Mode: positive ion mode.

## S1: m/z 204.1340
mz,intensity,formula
56.9653,9,
70.0655,47,C4H8N+
71.0607,9,C3H7N2+
72.0811,7,C4H10N+
84.0810,100,C5H10N+
84.9599,21,
88.0871,21,C3H10N3+
88.9529,8,
90.9768,28,
98.9755,20,
112.1122,21,C7H14N+ (CH4N2O3 lost)
116.0708,40,C5H10NO2+ (C3H8N2O lost)
116.9862,20,
129.1024,41,C6H13N2O+ (C2H5NO2 lost)
129.1389,16,C7H17N2+ (CHNO3 lost)
130.0865,36,C6H12NO2+ (C2H6N2O lost)
132.0327,7,
140.0022,11,
141.1022,11,C7H13N2O+ (CH5NO2 lost)
142.0863,11,C7H12NO2+ (CH6N2O lost)
144.9813,16,
147.1128,15,C6H15N2O2+ (C2H3NO lost)
158.0126,25,
158.1290,17,C7H16N3O+ (CH2O2 lost)
162.9919,14,
165.9928,6,
172.1083,7,C7H14N3O2+ (CH4O lost)
176.0234,11,
181.9797,6,
186.0074,9,
186.0586,18,
187.1082,7,C8H15N2O3+ (NH3 lost)
193.9878,22,
194.9844,8,
199.9899,12,
204.1348,11,C8H18N3O3+ (precursor)
Result: Ion C8H18N3O3+, likely [M+H]+ of C8H17N3O3; structure open. A better scan would help confirm this. (p = 0.83). Retention time: 0.2 min.
Structure candidates for C8H17N3O3 [M+H]+, most likely first: 37% GK dipeptide, NCCCCC(NC(=O)CN)C(=O)O | 3% lysylglycine, NCCCCC(N)C(=O)NCC(=O)O | 60% none of these

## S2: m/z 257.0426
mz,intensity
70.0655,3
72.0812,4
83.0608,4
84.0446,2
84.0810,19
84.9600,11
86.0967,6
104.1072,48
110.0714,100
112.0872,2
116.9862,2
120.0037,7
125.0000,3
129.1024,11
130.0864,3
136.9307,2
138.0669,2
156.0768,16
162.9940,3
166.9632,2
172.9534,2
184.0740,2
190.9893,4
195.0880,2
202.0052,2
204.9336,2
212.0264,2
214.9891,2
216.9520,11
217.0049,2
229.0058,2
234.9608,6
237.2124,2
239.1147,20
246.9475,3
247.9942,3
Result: Fragments with one fitting formula: 156.0768 C6H10N3O2+. No confident formula. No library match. Retention time: 0.2 min.

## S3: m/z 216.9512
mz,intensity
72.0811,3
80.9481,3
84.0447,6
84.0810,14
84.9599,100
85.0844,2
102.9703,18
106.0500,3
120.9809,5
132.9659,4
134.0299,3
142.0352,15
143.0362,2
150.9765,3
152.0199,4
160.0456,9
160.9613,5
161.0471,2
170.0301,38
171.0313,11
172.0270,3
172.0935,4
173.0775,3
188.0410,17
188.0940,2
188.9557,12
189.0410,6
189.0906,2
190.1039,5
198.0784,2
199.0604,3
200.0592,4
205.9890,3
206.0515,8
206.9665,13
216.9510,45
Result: Reads as inorganic or metal-containing ion. A better scan would help confirm this. (p = 0.78). Retention time: 0.2 min.

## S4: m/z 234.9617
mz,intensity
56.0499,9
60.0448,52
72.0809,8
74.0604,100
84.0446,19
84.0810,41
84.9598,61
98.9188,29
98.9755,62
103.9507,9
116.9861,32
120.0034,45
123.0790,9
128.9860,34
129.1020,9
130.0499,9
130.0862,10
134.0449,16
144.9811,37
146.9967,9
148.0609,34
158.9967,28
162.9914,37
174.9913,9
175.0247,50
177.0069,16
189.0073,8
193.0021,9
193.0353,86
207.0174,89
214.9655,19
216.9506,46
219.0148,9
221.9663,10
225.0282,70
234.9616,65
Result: Reads as inorganic or metal-containing ion. A better scan would help confirm this. (p = 0.78). Retention time: 0.2 min.

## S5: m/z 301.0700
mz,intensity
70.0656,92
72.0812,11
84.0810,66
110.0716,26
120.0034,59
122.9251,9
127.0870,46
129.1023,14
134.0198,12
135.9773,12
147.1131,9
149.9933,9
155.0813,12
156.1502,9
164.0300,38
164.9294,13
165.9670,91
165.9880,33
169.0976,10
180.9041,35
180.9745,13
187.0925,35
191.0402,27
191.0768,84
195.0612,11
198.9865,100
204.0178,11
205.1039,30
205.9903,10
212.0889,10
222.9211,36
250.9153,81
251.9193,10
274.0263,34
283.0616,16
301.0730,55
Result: Fragments with one fitting formula: 147.1131 C6H15N2O2+, 127.0870 C6H11N2O+, 84.0810 C5H10N+, 72.0812 C4H10N+, 70.0656 C4H8N+. No confident formula. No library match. Retention time: 0.2 min.

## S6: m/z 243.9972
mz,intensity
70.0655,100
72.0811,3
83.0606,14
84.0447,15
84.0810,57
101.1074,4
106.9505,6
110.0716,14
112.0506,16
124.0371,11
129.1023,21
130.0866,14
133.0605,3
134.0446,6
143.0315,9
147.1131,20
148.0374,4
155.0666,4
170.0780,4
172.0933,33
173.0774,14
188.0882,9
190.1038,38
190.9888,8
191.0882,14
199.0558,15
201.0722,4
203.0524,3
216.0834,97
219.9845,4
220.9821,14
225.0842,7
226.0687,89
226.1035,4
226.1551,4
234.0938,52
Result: No confident formula. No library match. Retention time: 0.2 min.

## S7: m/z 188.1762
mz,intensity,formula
58.0657,6,C3H8N+
60.0813,20,C3H10N+
70.0655,8,C4H8N+
72.0448,3,
72.0811,100,C4H10N+
84.0447,5,C4H6NO+
84.0810,82,C5H10N+
84.9600,4,
100.0758,88,C5H10NO+ (C4H12N2 lost)
101.0086,8,
112.0759,3,
112.1124,4,C7H14N+ (C2H8N2O lost)
114.0916,17,C6H12NO+ (C3H10N2 lost)
117.1024,11,C5H13N2O+ (C4H9N lost)
119.0191,16,
124.0371,4,
126.0914,9,
128.0708,7,
129.0034,18,
129.1024,18,C6H13N2O+ (C3H9N lost)
130.0500,4,
130.0864,47,
131.0191,3,
142.0356,4,
142.0864,10,
143.0193,8,
147.0140,29,
147.1129,3,
161.0299,5,
166.0022,19,
170.0638,25,
170.1178,3,
171.1493,44,C9H19N2O+ (NH3 lost)
181.9964,3,
184.0127,74,
188.1759,36,C9H22N3O+ (precursor)
Result: [M+H]+ of C9H21N3O; best candidate, uncertain: N1-Acetylspermidine, CC(=O)NCCCNCCCCN. (p = 0.63). Retention time: 0.2 min.
Structure candidates for C9H21N3O [M+H]+, most likely first: 63% N1-Acetylspermidine, CC(=O)NCCCNCCCCN | 5% N8-Acetylspermidine, CC(=O)NCCCCNCCCN | 32% none of these

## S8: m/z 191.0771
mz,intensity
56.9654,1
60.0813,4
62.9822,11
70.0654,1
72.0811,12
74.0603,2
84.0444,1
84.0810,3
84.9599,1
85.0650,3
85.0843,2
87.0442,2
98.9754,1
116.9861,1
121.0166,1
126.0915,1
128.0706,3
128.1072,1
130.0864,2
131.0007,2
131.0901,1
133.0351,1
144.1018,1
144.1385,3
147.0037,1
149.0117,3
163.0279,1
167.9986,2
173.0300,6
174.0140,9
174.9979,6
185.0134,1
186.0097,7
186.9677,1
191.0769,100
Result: No confident formula. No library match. Retention time: 0.2 min.

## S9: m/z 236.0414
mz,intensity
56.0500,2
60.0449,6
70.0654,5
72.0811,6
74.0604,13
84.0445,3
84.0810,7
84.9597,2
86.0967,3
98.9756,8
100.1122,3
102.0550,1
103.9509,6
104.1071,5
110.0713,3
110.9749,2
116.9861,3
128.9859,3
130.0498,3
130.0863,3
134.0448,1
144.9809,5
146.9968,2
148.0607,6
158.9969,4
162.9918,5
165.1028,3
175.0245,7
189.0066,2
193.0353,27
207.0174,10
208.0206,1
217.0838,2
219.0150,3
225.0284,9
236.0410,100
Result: Losses from the precursor: NH3 to 219.0150, HNCO to 193.0353. Fragments with one fitting formula: 130.0498 C5H8NO3+, 110.0713 C5H8N3+, 84.0810 C5H10N+, 84.0445 C4H6NO+, 74.0604 C3H8NO+, 60.0449 C2H6NO+. No confident formula. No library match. Retention time: 0.2 min.

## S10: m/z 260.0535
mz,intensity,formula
56.0501,2,
70.0655,11,C4H8N+
72.0812,5,C4H10N+
84.0446,29,C4H6NO+
84.0810,100,C5H10N+
85.0842,5,
86.0602,4,
86.0966,33,C5H12N+
100.0759,5,C5H10NO+
101.1076,3,
102.0551,3,
104.1071,4,C5H14NO+
105.1107,5,
114.0551,4,C5H8NO2+
129.1023,38,
130.0500,12,C5H8NO3+
130.0864,42,C6H12NO2+
144.1021,6,
147.0768,6,
147.1130,47,
148.0609,4,
168.0645,1,
171.1496,2,
173.0934,2,
184.0590,2,
195.1132,9,
198.9751,3,
203.0713,2,
213.0725,3,
213.1237,35,
214.1271,7,
236.9417,1,
241.0817,3,
242.1860,4,
243.1694,1,
260.0529,19,C6H15NO8P+ (precursor)
Result: Tentative composition C6H15NO8P+. This spectrum alone may not be enough to confirm it. (p = 0.53). Retention time: 0.3 min.
Structure candidates for C6H14NO8P [M+H]+, most likely first: 33% glycero-3-phosphoserine, NC(COP(=O)(O)OCC(O)CO)C(=O)O | 67% none of these

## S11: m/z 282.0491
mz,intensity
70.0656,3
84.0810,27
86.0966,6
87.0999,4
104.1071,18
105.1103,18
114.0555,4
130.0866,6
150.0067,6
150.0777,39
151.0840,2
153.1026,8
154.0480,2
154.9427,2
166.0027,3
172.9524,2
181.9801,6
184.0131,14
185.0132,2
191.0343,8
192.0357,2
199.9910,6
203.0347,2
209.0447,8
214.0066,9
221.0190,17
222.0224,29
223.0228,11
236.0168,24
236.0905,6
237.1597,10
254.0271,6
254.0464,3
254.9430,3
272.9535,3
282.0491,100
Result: Losses from the precursor: C5H8O4 to 150.0067. Fragments with one fitting formula: 130.0866 C6H12NO2+, 114.0555 C5H8NO2+, 70.0656 C4H8N+. No confident formula. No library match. Retention time: 0.3 min.

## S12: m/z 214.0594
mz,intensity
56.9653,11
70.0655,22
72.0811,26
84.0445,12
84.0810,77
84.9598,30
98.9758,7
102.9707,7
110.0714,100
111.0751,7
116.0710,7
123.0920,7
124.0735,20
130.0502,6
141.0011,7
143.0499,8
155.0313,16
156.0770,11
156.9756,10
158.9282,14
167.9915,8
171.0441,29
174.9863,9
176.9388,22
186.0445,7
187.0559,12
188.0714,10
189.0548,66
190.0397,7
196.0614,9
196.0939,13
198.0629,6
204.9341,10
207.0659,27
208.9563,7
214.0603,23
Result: [M+K]+ of C6H13N3O3; best candidate, uncertain: Citrulline, NC(=O)NCCCC(N)C(=O)O. Retention time: 0.3 min.

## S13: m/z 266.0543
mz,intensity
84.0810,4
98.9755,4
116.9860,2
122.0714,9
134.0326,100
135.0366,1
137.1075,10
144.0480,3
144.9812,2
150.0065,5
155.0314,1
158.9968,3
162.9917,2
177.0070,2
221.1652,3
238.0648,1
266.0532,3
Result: Fragments with one fitting formula: 122.0714 C6H8N3+. No confident formula. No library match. Retention time: 0.3 min.

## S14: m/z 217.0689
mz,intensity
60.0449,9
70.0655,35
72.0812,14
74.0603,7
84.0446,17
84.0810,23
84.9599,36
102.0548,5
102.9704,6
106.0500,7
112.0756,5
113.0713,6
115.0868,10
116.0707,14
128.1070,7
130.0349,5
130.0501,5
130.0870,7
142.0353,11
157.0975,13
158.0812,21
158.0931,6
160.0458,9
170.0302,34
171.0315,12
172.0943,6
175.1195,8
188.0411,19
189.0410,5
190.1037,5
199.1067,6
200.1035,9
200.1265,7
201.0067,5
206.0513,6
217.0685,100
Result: Fragments with one fitting formula: 113.0713 C5H9N2O+, 106.0500 C3H8NO3+, 84.0446 C4H6NO+, 74.0603 C3H8NO+, 70.0655 C4H8N+, 60.0449 C2H6NO+. No confident formula. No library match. Retention time: 0.3 min.

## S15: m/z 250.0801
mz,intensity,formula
56.0500,1,
70.0655,2,
72.0812,1,
74.0604,6,C3H8NO+
84.0446,2,
84.0810,3,
97.0285,1,
101.0087,1,
102.0552,1,
119.0190,2,
129.0034,7,
130.0044,1,
130.0499,2,
134.0327,100,C4H5N3NaO+
135.0369,1,
143.0192,6,
144.0206,2,
147.0141,13,
148.0153,3,
148.0606,4,C5H10NO4+
149.0117,1,
155.0192,1,
159.0143,2,
161.0298,4,
173.0301,1,
177.0241,1,
189.0246,8,
190.0261,3,
207.0350,1,
222.0009,2,
240.9279,2,
250.0792,12,C9H13N3NaO4+ (precursor)
Result: Tentatively Deoxycytidine, N=c1ccn(C2CC(O)C(CO)O2)c(O)n1 or a related isomer (C9H13N3O4, [M+Na]+). (p = 0.58). Retention time: 0.3 min.
Structure candidates for C9H13N3O4 [M+Na]+, most likely first: 50% Deoxycytidine, N=c1ccn(C2CC(O)C(CO)O2)c(O)n1 | 5% CC1OC(n2ccc(N)nc2=O)C(O)C1O | 45% none of these

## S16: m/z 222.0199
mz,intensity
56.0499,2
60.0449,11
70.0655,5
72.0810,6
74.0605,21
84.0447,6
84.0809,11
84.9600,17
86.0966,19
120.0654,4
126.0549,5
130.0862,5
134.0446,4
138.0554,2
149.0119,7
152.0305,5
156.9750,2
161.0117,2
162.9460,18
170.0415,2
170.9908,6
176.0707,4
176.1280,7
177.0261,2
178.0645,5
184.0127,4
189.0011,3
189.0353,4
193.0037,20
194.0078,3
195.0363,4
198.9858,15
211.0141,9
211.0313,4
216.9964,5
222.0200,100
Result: Tentative composition C5H13KNO4S+. A better scan would help confirm this. Retention time: 0.3 min.

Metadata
Species: Mus musculus
MS platform: Q Exactive
Extract: methanol-water (1:1)
Method: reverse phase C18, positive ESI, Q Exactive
Material: caecum
Study: ABX 3D Mouse Plates 1-16
Repository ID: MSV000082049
